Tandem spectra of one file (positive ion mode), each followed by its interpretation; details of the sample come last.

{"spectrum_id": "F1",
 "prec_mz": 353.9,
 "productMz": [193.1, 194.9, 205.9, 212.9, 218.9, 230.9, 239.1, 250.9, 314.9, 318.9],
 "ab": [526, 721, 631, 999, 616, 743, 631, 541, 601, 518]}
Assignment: Reads as inorganic or metal-containing ion. RT = 4.5 min

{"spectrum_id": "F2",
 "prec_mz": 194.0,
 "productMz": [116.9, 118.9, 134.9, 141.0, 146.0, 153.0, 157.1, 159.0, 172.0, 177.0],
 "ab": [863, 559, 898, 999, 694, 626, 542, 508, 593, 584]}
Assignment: Reads as inorganic or metal-containing ion. RT = 1.4 min

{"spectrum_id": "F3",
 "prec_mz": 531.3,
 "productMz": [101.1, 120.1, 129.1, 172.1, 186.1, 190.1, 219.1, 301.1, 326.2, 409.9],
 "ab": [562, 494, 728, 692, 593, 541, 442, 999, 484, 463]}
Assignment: Ion formula probably C22H39N6O9+. This spectrum alone may not be enough to confirm it. RT = 2.9 min

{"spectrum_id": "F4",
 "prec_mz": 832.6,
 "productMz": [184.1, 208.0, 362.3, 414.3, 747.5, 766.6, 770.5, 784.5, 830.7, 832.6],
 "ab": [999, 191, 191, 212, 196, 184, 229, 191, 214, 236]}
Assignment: Ion formula probably C48H83NO8P+. RT = 9.0 min

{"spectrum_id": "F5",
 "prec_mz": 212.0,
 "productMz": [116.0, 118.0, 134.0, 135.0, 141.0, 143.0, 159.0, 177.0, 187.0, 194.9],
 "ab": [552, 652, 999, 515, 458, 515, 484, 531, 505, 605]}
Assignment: Reads as inorganic or metal-containing ion. RT = 5.3 min

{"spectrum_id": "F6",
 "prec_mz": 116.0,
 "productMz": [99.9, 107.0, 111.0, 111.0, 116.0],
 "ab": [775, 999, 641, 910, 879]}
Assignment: Reads as inorganic or metal-containing ion. RT = 1.9 min

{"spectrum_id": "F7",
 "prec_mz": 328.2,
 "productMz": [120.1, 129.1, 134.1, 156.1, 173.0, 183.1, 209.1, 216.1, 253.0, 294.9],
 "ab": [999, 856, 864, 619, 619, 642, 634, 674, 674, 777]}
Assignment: Ion formula probably C16H30N3O4+. This spectrum alone may not be enough to confirm it. RT = 3.0 min

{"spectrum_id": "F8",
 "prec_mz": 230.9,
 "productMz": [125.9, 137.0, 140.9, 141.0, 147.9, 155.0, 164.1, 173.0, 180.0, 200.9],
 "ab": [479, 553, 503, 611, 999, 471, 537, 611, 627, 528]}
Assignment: Reads as inorganic or metal-containing ion. RT = 5.3 min

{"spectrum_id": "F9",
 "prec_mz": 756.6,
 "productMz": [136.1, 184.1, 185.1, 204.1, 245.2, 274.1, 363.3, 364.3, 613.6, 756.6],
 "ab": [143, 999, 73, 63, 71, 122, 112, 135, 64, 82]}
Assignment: A weak lead: PC 34:3, C42H78NO8P, [M+H]+. A better scan would help confirm this. RT = 9.1 min

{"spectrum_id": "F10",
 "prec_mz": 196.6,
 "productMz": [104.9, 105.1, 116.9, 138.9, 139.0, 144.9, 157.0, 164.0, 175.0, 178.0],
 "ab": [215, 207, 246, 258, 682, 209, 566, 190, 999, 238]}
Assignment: Reads as inorganic or metal-containing ion. RT = 5.2 min

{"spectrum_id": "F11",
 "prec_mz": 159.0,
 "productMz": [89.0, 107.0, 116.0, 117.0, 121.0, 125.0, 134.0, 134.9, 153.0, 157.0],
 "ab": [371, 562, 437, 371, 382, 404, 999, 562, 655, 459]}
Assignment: Reads as inorganic or metal-containing ion. RT = 2.5 min

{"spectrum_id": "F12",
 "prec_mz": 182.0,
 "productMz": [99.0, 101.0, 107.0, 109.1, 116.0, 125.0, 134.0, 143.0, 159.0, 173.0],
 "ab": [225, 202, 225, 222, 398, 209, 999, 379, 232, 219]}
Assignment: Reads as inorganic or metal-containing ion. RT = 2.4 min

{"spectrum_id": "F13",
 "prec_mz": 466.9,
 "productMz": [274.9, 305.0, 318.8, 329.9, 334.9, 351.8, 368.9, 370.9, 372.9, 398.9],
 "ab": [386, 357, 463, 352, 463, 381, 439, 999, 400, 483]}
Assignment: Reads as inorganic or metal-containing ion. RT = 1.3 min

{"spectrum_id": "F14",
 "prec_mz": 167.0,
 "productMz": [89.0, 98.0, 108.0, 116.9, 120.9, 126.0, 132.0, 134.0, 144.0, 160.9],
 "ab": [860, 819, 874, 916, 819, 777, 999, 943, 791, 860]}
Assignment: Reads as inorganic or metal-containing ion. RT = 1.3 min

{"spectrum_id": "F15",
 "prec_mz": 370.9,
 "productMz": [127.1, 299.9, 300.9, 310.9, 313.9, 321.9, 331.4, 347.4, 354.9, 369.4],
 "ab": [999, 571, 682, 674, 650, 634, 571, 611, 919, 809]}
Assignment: Reads as inorganic or metal-containing ion. RT = 2.3 min

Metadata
Organism: Homo sapiens
Acquired on: maXis
Preparation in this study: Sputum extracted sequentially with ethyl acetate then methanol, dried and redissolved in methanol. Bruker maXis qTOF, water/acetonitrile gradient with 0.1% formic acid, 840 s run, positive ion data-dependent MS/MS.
Run details: material: sputum; method: Bruker maXis qTOF, positive mode, LC-MS/MS; clinical group: cystic fibrosis; extract: ethyl acetate then methanol
Dataset: CF Sputum Samples Exacerbation Longitudinal
Accession: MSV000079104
